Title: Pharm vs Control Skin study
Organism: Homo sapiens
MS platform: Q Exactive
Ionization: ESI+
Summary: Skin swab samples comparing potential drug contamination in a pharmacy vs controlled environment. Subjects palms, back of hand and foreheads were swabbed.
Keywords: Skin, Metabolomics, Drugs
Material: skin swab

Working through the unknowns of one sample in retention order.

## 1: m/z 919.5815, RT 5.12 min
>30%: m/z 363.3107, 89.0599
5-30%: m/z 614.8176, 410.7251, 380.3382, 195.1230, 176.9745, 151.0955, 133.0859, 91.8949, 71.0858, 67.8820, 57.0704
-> Small ions: 133.0859 C6H13O3+, 89.0599 C4H9O2+, 71.0858 C5H11+. Commonly read as 133.0859 (polyethylene glycol unit), 89.0599 (polyethylene glycol unit), though other structures fit.

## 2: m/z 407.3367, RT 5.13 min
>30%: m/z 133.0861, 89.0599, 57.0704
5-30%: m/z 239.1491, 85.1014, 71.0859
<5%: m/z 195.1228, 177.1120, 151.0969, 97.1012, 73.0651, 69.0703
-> Main product ions: 71.0859 C5H11+, 57.0704 C4H9+. Likely formula C22H46O6 ([M+H]+, ion C22H47O6+). Class: Organooxygen compounds. (p = 0.97).
Candidates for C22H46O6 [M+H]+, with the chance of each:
- Laureth-5, CCCCCCCCCCCCOCCOCCOCCOCCOCCO: 0.30
- none of these: 0.70

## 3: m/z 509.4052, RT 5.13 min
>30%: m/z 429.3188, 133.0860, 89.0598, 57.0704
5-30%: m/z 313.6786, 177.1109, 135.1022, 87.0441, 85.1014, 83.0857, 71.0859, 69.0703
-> Main product ions: 85.1014 C6H13+, 71.0859 C5H11+, 57.0704 C4H9+. Likely formula C27H56O8 ([M+H]+, ion C27H57O8+). Class: Organooxygen compounds. (p = 0.93).
Candidates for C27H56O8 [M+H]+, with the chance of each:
- CCCCCCCCCCCCCOCCOCCOCCOCCOCCOCCOCCO: 0.30
- CC(C)CCCCCCCCCCOCCOCCOCCOCCOCCOCCOCCO: 0.10
- none of these: 0.60

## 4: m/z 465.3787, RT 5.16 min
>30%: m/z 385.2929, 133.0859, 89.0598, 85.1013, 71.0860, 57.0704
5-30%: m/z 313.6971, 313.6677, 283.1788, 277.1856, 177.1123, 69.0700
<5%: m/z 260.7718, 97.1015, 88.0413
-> Peaks explained: 97.1015 C7H13+, 85.1013 C6H13+, 71.0860 C5H11+, 69.0700 C5H9+, 57.0704 C4H9+. Likely formula C25H52O7 ([M+H]+, ion C25H53O7+). (p = 0.86).
Candidates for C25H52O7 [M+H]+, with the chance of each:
- CCCCCCCCCCCCCOCCOCCOCCOCCOCCOCCO: 0.34
- CCCCCCCCCCCCOCC(C)OCCOCCOCCOCCOCCO (in silico): 0.03
- CCCCCCCCCCCCOCCCOCCOCCOCCOCCOCCO (in silico): 0.03
- none of these: 0.60

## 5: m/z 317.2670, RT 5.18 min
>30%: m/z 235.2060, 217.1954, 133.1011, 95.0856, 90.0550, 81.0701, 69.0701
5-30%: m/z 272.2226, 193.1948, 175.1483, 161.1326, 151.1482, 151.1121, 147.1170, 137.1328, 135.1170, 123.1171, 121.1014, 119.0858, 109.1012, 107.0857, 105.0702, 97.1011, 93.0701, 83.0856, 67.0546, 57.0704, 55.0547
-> Small ions: 95.0856 C7H11+, 90.0550 C3H8NO2+, 81.0701 C6H9+.

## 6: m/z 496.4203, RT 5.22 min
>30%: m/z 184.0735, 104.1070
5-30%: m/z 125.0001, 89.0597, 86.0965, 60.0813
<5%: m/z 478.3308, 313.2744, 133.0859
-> Small ions: 104.1070 C5H14NO+, 86.0965 C5H12N+, 60.0813 C3H10N+. Commonly read as 104.1070 (choline), though other structures fit.

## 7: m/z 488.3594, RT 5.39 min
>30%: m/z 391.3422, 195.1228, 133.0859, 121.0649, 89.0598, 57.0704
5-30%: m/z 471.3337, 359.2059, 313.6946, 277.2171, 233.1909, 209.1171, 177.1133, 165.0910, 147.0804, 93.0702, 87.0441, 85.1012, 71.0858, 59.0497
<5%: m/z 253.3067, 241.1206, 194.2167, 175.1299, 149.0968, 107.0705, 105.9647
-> Fragment formulas: 391.3422 C22H47O5+, 195.1228 C8H19O5+, 121.0649 C8H9O+, 57.0704 C4H9+. Likely CC(C)(C)CC(C)(C)c1ccc(OCCOCCOCCOCCOCCOCCO)cc1 (C26H46O7, [M+NH4]+). Class: Benzene and substituted derivatives. (p = 0.75).
Candidates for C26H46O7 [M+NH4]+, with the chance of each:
- CC(C)(C)CC(C)(C)c1ccc(OCCOCCOCCOCCOCCOCCO)cc1: 0.75
- none of these: 0.25

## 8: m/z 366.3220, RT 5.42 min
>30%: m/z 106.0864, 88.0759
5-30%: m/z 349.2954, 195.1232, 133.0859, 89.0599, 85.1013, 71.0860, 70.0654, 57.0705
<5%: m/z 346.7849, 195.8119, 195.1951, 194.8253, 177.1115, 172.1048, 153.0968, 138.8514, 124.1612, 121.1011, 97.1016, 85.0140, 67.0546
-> Losses from the precursor: NH3 to 349.2954. The ion is C19H44NO5+. Class: Organooxygen compounds. This scan alone may not settle the call. (p = 0.93)

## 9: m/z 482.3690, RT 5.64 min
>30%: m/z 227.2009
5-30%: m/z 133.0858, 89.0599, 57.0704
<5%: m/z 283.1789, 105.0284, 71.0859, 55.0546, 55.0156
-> Fragments: 227.2009 C14H27O2+, 133.0858 C6H13O3+, 89.0599 C4H9O2+. [M+NH4]+ of C24H48O8; a weak lead is CCCCCCCCCCCC(=O)OCCOCCOCCOCCOCCOCCO or something close to it. (p = 0.66).
Candidates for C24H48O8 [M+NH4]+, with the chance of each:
- CCCCCCCCCCCC(=O)OCCOCCOCCOCCOCCOCCO: 0.66
- none of these: 0.34

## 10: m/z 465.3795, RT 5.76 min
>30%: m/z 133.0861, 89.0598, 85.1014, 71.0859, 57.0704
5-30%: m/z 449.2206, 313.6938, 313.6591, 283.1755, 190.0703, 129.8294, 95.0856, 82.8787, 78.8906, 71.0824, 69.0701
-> Best ion formula, uncertain: C25H53O7+. Another ion of the same compound would help confirm this. (p = 0.74)

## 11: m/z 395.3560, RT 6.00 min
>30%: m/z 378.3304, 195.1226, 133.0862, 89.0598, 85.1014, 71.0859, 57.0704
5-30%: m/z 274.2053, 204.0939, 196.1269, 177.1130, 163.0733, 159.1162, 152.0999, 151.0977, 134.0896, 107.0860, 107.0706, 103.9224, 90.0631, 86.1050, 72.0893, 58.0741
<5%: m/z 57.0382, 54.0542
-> Losses from the precursor: NH3 to 378.3304. Likely formula C21H44O5 ([M+NH4]+, ion C21H48NO5+). What was isolated is the M+1 isotope of that ion. (p = 0.90)

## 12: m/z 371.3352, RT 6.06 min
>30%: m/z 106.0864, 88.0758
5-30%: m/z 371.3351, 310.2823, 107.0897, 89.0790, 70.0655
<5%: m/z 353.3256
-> Probably FA 18:1 amide of diethanolamine, C22H43NO3, as [M+H]+. What was isolated is the M+1 isotope of that ion. (p = 0.73)

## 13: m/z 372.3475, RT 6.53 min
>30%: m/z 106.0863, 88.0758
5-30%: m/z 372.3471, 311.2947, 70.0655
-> Peaks explained: 106.0863 C4H12NO2+, 88.0758 C4H10NO+. [M+H]+ of C22H45NO3; probably N,N-bis(2-hydroxyethyl)octadecanamide, CCCCCCCCCCCCCCCCCC(=O)N(CCO)CCO or a near isomer. Class: Fatty Acyls. (p = 0.77).
Candidates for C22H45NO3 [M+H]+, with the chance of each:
- N,N-bis(2-hydroxyethyl)octadecanamide, CCCCCCCCCCCCCCCCCC(=O)N(CCO)CCO: 0.77
- none of these: 0.23

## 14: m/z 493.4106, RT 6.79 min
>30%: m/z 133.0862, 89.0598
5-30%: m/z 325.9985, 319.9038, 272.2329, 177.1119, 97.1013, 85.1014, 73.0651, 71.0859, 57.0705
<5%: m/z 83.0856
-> Peaks explained: 85.1014 C6H13+, 71.0859 C5H11+, 57.0705 C4H9+. [M+H]+ of C27H56O7; a weak lead is CCCCCCCCCCCCCCCOCCOCCOCCOCCOCCOCCO or something close to it. Class: Organooxygen compounds. (p = 0.54).
Candidates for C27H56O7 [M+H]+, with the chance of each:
- CCCCCCCCCCCCCCCOCCOCCOCCOCCOCCOCCO: 0.54
- none of these: 0.46

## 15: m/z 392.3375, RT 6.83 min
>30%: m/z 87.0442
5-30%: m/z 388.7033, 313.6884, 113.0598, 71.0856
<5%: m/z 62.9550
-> Small ions: 113.0598 C6H9O2+, 87.0442 C4H7O2+, 71.0856 C5H11+. Formula candidates: C21H46NO5+, score 0.50.

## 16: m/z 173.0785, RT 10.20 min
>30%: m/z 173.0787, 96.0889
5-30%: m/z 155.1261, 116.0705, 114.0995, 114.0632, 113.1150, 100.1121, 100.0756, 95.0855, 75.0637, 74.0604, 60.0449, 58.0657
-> Small ions: 116.0705 C5H10NO2+, 100.0756 C5H10NO+.

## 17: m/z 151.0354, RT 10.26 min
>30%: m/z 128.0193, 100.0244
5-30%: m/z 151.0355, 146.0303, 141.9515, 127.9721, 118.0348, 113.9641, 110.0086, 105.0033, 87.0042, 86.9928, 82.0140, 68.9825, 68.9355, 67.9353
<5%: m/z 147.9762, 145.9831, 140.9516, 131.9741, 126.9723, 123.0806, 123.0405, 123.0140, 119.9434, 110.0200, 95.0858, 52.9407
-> Probably not a sample metabolite as such: magnesium adduct ion, MgC5H7N2O2+. (p = 0.79)
